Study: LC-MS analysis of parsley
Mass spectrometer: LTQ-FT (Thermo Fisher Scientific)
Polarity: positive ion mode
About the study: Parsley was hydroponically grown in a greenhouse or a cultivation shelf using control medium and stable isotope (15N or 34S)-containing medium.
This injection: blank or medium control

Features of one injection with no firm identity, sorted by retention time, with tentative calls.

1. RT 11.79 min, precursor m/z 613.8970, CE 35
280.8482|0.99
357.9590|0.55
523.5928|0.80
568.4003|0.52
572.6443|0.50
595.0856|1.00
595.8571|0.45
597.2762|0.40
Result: Likely inorganic or metal-containing ion. (p = 0.65)

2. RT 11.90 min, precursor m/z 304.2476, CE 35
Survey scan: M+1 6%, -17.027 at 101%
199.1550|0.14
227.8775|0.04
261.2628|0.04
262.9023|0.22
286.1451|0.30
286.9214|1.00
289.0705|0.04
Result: Ion formula probably C16H34NO4+. Another ion of the same compound would help confirm this. Much of the strong signal is not assigned to this ion.

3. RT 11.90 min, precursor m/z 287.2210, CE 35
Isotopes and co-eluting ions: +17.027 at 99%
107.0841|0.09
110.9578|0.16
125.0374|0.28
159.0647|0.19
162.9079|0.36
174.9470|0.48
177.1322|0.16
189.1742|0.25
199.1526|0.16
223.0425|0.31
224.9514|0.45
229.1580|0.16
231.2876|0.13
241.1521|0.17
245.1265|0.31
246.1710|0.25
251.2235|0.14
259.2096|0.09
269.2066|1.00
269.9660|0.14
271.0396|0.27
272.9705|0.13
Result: Ion formula probably C16H31O4+. This scan alone may not settle the call. Much of the strong signal is not assigned to this ion.

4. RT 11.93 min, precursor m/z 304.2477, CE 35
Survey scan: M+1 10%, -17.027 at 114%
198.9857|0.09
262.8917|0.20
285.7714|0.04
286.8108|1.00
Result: Ion formula probably C16H34NO4+. Another ion of the same compound would help confirm this. Much of the strong signal is not assigned to this ion.

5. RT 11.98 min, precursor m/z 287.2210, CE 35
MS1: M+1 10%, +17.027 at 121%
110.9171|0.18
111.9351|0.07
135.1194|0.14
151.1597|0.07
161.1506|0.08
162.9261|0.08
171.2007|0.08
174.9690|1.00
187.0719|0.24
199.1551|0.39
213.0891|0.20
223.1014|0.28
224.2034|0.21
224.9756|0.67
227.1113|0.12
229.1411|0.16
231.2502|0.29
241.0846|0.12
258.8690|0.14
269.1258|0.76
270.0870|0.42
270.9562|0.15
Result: Ion formula probably C16H31O4+. This scan alone may not settle the call. Much of the strong signal is not assigned to this ion.

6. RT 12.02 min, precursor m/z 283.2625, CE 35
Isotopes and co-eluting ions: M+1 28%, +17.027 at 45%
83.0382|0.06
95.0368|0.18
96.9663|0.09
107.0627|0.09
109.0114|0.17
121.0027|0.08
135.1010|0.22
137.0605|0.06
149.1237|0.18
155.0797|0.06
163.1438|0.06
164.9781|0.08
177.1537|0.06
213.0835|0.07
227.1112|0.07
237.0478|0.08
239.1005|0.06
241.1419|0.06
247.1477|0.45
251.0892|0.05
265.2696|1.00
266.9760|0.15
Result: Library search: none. No formula scored well.

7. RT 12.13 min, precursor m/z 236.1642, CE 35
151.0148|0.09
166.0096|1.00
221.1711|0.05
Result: Ion formula probably C14H22NO2+. Much of the strong signal is not assigned to this ion.

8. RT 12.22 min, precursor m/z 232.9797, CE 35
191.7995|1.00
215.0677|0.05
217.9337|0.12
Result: Likely inorganic or metal-containing ion. (p = 0.65)

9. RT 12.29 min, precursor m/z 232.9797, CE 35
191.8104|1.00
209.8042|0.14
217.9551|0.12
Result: Likely inorganic or metal-containing ion. This scan alone may not settle the call. (p = 0.78)

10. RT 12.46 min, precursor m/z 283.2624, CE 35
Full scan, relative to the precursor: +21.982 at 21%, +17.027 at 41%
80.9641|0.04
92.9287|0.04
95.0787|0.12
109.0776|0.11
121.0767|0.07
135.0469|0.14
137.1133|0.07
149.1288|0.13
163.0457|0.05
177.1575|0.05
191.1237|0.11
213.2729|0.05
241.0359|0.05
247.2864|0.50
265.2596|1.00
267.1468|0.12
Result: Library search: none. No formula scored well. Precursor loses HCl to 247.2864.

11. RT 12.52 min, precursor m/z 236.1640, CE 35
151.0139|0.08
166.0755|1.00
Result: Ion formula probably C14H22NO2+. Much of the strong signal is not assigned to this ion.

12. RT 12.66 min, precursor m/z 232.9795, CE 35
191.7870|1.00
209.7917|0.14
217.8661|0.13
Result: Likely inorganic or metal-containing ion. (p = 0.80)

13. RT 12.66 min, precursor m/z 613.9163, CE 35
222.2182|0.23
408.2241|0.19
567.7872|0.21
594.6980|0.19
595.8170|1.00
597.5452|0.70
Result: Likely inorganic or metal-containing ion. (p = 0.65)

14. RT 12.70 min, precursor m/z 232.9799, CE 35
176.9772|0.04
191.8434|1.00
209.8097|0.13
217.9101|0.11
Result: Likely inorganic or metal-containing ion. This scan alone may not settle the call. (p = 0.78)

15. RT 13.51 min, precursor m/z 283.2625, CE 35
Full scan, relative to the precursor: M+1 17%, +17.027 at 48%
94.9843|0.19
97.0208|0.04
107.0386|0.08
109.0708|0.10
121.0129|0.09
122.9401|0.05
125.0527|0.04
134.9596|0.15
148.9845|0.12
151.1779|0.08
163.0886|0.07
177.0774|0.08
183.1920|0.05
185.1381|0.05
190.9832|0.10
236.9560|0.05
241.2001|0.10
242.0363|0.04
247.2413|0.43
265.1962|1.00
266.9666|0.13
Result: Ion formula probably C18H35O2+. Much of the strong signal is not assigned to this ion.

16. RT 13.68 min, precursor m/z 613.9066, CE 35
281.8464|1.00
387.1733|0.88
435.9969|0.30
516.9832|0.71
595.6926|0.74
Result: Likely inorganic or metal-containing ion. (p = 0.65)

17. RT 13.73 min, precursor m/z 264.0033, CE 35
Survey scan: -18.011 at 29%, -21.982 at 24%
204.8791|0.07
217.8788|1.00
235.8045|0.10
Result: Ion formula probably C4H12NO8P2+. Much of the strong signal is not assigned to this ion.

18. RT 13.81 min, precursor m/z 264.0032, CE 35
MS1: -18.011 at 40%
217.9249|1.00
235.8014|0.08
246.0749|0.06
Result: Ion formula probably C4H12NO8P2+. Much of the strong signal is not assigned to this ion.

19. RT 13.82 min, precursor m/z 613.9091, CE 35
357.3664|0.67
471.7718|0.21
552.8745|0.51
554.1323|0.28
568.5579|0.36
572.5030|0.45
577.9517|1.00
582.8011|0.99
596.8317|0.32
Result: Likely inorganic or metal-containing ion. (p = 0.65)

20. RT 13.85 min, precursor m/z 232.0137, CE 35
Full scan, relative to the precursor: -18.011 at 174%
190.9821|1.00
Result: Likely inorganic or metal-containing ion. (p = 0.65)

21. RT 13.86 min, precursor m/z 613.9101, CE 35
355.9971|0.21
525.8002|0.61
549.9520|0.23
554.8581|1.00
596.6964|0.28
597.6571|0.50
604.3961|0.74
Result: Likely inorganic or metal-containing ion. (p = 0.65) The spectrum may be mixed.

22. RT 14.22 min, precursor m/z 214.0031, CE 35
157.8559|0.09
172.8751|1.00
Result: Likely inorganic or metal-containing ion. (p = 0.65)
